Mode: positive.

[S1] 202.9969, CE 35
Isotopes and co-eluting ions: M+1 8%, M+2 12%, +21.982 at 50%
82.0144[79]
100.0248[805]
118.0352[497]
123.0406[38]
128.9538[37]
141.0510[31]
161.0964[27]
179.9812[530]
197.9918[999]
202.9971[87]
Probably not a sample metabolite as such: magnesium adduct ion, MgC4H7N2O4S+. (p = 0.50). Elutes at 920 s.

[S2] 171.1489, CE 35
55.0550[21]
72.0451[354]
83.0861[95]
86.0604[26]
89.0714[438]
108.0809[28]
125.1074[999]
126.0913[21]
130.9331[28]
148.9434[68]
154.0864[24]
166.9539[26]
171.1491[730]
Tentative composition C9H19N2O+. This spectrum alone may not be enough to confirm it. (p = 0.75) The spectrum may be mixed. Elutes at 921 s.
Ranked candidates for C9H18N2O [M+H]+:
- 0.11 3-Cyclohexyl-1,1-dimethylurea, CN(C)C(=O)NC1CCCCC1
- 0.89 none of these
Annotated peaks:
- m/z 72.0451 C3H6NO+ loss of C6H13N
- m/z 83.0861 C6H11+ loss of C3H8N2O
- m/z 89.0714 C3H9N2O+ loss of C6H10
- m/z 125.1074 C7H13N2+ loss of C2H6O
- m/z 171.1491 C9H19N2O+ (precursor)

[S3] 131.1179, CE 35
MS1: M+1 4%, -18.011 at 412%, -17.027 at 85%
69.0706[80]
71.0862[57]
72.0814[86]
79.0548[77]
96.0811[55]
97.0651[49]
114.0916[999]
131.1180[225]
[M+H]+ of C6H14N2O; best candidate, uncertain: epsilon-aminocaproamide, NCCCCCC(N)=O. (p = 0.56). Elutes at 924 s.
Ranked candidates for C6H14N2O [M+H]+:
- 0.56 epsilon-aminocaproamide, NCCCCCC(N)=O
- 0.44 none of these
Annotated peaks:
- m/z 69.0706 C5H9+ loss of CH6N2O
- m/z 71.0862 C5H11+ loss of CH4N2O
- m/z 72.0814 C4H10N+ loss of C2H5NO
- m/z 96.0811 C6H10N+ loss of H2O + NH3
- m/z 114.0916 C6H12NO+ loss of NH3
- m/z 131.1180 C6H15N2O+ (precursor)

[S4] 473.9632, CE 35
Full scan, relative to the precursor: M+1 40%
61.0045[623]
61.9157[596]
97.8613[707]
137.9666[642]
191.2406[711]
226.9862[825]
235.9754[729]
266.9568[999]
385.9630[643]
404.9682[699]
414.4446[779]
Reads as inorganic or metal-containing ion. (p = 0.65). Elutes at 925 s.

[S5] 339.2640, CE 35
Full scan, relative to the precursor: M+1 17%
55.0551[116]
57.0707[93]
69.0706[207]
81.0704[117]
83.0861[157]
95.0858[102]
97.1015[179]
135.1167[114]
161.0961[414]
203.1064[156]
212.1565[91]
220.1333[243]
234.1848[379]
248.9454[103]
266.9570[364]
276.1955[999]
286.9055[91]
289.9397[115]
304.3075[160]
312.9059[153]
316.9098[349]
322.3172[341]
Tentative composition C19H35N2O3+. Elutes at 925 s.

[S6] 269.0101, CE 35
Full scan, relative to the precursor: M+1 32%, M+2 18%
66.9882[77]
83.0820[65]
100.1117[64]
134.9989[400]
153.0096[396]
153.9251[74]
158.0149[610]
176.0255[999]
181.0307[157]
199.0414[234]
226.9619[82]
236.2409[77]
Reads as metal adduct ion. (p = 0.51). Elutes at 926 s.

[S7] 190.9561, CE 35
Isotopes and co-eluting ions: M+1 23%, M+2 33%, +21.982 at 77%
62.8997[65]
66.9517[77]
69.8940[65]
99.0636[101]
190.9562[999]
Reads as inorganic or metal-containing ion. (p = 0.65). Elutes at 927 s.

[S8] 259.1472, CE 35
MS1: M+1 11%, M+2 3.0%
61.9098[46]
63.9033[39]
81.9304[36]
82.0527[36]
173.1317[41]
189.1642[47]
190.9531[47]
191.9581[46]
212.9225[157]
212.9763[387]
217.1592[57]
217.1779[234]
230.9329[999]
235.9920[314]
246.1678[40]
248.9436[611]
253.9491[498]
Reads as inorganic or metal-containing ion. (p = 0.80). Elutes at 928 s.

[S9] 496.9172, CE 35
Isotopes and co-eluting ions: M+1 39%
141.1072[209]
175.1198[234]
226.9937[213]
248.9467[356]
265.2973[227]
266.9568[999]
Reads as inorganic or metal-containing ion. This scan alone may not settle the call. (p = 0.78). Elutes at 929 s.

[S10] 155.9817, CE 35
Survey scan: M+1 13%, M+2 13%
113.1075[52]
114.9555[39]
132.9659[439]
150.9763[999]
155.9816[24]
Reads as inorganic or metal-containing ion. (p = 0.80). Elutes at 929 s.

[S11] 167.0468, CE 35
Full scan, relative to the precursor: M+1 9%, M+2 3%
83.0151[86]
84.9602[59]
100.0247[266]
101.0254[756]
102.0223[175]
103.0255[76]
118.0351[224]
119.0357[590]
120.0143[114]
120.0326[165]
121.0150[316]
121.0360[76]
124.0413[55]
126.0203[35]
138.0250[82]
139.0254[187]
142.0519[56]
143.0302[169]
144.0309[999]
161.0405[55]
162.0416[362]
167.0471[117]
Unknown. Elutes at 930 s.

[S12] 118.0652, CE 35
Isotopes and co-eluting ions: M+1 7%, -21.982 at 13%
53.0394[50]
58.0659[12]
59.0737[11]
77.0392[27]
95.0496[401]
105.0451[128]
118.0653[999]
Tentative composition C8H8N+. Elutes at 931 s.

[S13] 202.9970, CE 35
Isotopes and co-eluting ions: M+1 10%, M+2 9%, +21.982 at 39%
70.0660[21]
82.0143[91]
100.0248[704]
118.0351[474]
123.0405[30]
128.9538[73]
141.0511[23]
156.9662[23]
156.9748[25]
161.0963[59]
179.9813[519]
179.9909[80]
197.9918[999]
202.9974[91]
Probably not a sample metabolite as such: magnesium adduct ion, MgC4H7N2O4S+. (p = 0.50). Elutes at 931 s.

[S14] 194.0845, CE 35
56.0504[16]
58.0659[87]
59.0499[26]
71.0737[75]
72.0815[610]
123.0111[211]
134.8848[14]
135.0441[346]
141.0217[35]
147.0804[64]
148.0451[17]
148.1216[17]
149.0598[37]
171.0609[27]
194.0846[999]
Tentative composition C7H16NO3S+. (p = 0.77). Elutes at 932 s.
Annotated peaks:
- m/z 58.0659 C3H8N+
- m/z 59.0499 C3H7O+
- m/z 72.0815 C4H10N+
- m/z 123.0111 C3H7O3S+ loss of C4H9N
- m/z 194.0846 C7H16NO3S+ (precursor)

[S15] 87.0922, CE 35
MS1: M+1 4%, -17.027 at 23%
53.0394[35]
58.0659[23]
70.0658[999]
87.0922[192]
C4H11N2+; most likely C4H10N2 as [M+H]+. No structure assigned. (p = 0.85). Elutes at 932 s.
Ranked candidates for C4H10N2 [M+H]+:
- 0.11 2-methylprop-1-ene-1,1-diamine, CC(C)=C(N)N
- 0.04 1-imino-2-methylpropan-2-amine, CC(C)(N)C=N
- 0.04 but-3-ene-1,1-diamine, C=CCC(N)N
- 0.04 2-(methylideneamino)propan-2-amine, C=NC(C)(C)N
- 0.03 pyrrolidin-3-amine, NC1CCNC1
- 0.74 none of these
Annotated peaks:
- m/z 70.0658 C4H8N+ loss of NH3
- m/z 87.0922 C4H11N2+ (precursor)

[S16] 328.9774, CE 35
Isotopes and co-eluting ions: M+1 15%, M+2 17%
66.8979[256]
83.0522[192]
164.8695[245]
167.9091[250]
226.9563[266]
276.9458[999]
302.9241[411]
Reads as inorganic or metal-containing ion. (p = 0.65). Elutes at 933 s.

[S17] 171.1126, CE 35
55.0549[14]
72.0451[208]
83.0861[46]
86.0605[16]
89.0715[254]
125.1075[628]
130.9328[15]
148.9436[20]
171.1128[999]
C8H15N2O2+; most likely C8H14N2O2 as [M+H]+. No structure assigned. Likely class: Carboxylic acids and derivatives. (p = 0.84) The spectrum may be mixed. Elutes at 933 s.
Annotated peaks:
- m/z 72.0451 C3H6NO+ loss of C5H9NO
- m/z 83.0861 C6H11+ loss of C2H4N2O2
- m/z 89.0715 C3H9N2O+ loss of C5H6O
- m/z 125.1075 C7H13N2+ loss of CH2O2
- m/z 171.1128 C8H15N2O2+ (precursor)

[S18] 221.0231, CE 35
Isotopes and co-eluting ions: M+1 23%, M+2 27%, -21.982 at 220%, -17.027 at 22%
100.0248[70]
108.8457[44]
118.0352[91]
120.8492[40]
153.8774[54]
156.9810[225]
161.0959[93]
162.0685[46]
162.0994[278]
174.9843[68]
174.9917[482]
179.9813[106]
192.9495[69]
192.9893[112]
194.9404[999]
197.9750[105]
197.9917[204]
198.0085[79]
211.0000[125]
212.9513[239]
Reads as inorganic or metal-containing ion. (p = 0.80). Elutes at 933 s.

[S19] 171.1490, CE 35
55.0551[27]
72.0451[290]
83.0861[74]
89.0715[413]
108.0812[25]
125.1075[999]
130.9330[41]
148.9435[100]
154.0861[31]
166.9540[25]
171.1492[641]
C9H19N2O+; most likely C9H18N2O as [M+H]+. No structure assigned. (p = 0.81) The spectrum may be mixed. Elutes at 934 s.
Annotated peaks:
- m/z 72.0451 C3H6NO+ loss of C6H13N
- m/z 83.0861 C6H11+ loss of C3H8N2O
- m/z 89.0715 C3H9N2O+ loss of C6H10
- m/z 125.1075 C7H13N2+ loss of C2H6O
- m/z 171.1492 C9H19N2O+ (precursor)

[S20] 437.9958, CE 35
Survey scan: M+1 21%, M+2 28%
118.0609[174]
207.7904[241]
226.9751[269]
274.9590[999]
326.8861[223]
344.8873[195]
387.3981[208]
Reads as inorganic or metal-containing ion. (p = 0.65). Elutes at 934 s.

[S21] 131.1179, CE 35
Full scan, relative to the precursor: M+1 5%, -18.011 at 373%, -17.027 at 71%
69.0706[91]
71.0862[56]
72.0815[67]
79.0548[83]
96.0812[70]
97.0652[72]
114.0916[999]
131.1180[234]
[M+H]+ of C6H14N2O; best candidate, uncertain: epsilon-aminocaproamide, NCCCCCC(N)=O. (p = 0.56). Elutes at 935 s.
Ranked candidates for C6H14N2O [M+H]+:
- 0.56 epsilon-aminocaproamide, NCCCCCC(N)=O
- 0.44 none of these
Annotated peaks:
- m/z 69.0706 C5H9+ loss of CH6N2O
- m/z 71.0862 C5H11+ loss of CH4N2O
- m/z 72.0815 C4H10N+ loss of C2H5NO
- m/z 96.0812 C6H10N+ loss of H2O + NH3
- m/z 114.0916 C6H12NO+ loss of NH3
- m/z 131.1180 C6H15N2O+ (precursor)

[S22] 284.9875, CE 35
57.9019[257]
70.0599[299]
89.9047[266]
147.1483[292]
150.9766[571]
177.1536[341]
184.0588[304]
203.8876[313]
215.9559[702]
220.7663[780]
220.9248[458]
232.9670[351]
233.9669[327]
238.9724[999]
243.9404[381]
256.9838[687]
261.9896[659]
Reads as inorganic or metal-containing ion. (p = 0.65). Elutes at 937 s.

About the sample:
MS platform: Q Exactive
Sample metadata: time: 0 hours; treatment: unamended control (no labelled homarine); latitude and longitude as deposited: 48.15 N, 123.01 W; method: HILIC positive mode DDA; material: marine particulate matter on filter; setting: Puget Sound seawater, 8 m depth, summer
Title: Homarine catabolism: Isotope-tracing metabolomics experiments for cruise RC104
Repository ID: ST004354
